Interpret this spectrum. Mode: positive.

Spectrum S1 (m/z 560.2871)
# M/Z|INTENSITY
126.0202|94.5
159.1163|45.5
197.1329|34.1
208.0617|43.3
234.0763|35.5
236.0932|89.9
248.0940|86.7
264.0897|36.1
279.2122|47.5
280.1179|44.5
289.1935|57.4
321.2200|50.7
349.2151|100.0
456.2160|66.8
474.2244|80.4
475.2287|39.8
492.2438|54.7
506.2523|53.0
Losses from the precursor: 3 H2O to 506.2523. tR 215 s.

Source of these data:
Source given for the study: animalia
Mass spectrometer: maXis
Preparation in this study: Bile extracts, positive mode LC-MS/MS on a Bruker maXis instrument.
Method: positive mode LC-MS/MS, maXis
Material: bile
Project: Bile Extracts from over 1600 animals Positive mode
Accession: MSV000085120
